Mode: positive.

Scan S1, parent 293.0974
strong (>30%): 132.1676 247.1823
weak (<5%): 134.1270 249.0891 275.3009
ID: Ion formula probably C10H17N2O8+. This ion alone may not settle the call. Some main peaks are unassigned, so the spectrum may be mixed. It comes off at 5.0 min.

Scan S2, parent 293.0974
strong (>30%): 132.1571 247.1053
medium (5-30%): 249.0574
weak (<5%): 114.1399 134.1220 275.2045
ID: Ion formula probably C10H17N2O8+. This ion alone may not settle the call. Some main peaks are unassigned, so the spectrum may be mixed. It comes off at 4.9 min.

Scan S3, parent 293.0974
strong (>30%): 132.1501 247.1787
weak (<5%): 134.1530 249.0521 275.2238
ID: Ion formula probably C10H17N2O8+. This ion alone may not settle the call. Some main peaks are unassigned, so the spectrum may be mixed. It comes off at 4.9 min.

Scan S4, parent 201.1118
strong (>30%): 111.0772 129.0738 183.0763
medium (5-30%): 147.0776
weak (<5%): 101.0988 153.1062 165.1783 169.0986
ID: Ion formula probably C10H17O4+. A better scan would help confirm this. Some main peaks are unassigned, so the spectrum may be mixed. It comes off at 4.9 min.

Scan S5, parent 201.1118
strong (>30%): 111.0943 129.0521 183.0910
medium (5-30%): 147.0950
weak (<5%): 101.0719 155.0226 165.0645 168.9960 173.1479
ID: Ion formula probably C10H17O4+. A better scan would help confirm this. Some main peaks are unassigned, so the spectrum may be mixed. It comes off at 5.0 min.

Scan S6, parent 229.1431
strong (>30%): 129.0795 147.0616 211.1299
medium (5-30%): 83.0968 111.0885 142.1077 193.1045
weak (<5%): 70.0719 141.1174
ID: Ion C12H21O4+, likely [M+H]+ of C12H20O4; structure open. Some main peaks are unassigned, so the spectrum may be mixed. It comes off at 5.0 min.

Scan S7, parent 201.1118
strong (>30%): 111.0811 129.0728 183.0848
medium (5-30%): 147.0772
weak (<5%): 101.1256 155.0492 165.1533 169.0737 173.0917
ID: Ion formula probably C10H17O4+. A better scan would help confirm this. Some main peaks are unassigned, so the spectrum may be mixed. It comes off at 4.9 min.

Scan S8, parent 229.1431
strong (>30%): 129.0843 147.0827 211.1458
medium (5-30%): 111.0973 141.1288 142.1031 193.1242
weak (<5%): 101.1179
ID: Ion formula probably C12H21O4+. A better scan would help confirm this. Some main peaks are unassigned, so the spectrum may be mixed. It comes off at 4.9 min.

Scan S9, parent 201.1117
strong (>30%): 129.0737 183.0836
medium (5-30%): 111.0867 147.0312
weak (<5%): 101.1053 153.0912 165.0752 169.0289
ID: Ion formula probably C10H17O4+. A better scan would help confirm this. Some main peaks are unassigned, so the spectrum may be mixed. It comes off at 4.9 min.

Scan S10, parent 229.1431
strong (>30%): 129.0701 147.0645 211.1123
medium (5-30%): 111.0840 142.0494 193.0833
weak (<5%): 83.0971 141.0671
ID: Composition C12H21O4+; not identified further. A better scan would help confirm this. Some main peaks are unassigned, so the spectrum may be mixed. It comes off at 4.9 min.

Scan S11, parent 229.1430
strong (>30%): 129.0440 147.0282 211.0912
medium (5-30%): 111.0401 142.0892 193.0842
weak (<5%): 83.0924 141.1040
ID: Ion formula probably C12H21O4+. A better scan would help confirm this. Some main peaks are unassigned, so the spectrum may be mixed. It comes off at 4.9 min.

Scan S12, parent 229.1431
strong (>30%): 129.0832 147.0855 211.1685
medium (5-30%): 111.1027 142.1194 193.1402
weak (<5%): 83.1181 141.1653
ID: Ion formula probably C12H21O4+. A better scan would help confirm this. Some main peaks are unassigned, so the spectrum may be mixed. It comes off at 4.9 min.

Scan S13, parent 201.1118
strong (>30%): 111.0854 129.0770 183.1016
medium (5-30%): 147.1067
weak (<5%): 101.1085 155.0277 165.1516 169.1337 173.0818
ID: Losses from the precursor: H2O to 183.1016. Ion formula probably C10H17O4+. A better scan would help confirm this. Some main peaks are unassigned, so the spectrum may be mixed. It comes off at 5.0 min.

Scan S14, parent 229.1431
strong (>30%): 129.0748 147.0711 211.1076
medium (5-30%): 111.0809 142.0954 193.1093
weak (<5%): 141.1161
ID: Ion formula probably C12H21O4+. A better scan would help confirm this. Some main peaks are unassigned, so the spectrum may be mixed. It comes off at 5.0 min.

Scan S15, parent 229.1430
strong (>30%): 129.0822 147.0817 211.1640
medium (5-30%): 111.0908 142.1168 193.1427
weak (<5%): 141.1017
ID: Ion formula probably C12H21O4+. A better scan would help confirm this. Some main peaks are unassigned, so the spectrum may be mixed. It comes off at 5.0 min.

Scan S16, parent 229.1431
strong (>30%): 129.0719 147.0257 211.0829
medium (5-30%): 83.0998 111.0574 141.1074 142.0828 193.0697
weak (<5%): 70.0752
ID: Composition C12H21O4+; not identified further. A better scan would help confirm this. Some main peaks are unassigned, so the spectrum may be mixed. It comes off at 4.9 min.

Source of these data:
Organism: Homo sapiens
Instrument: LTQ Orbitrap Velos (Thermo Scientific)
Study design: Untargeted metabolomics of maternal plasma to study metabolic changes across the three trimesters of pregnancy. Runs are individual plasma samples and pooled QC injections acquired in two batches in positive mode.
Sample: material: maternal plasma
Project: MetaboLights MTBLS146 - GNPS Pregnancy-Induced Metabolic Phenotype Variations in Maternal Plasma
Tags: Homo sapiens
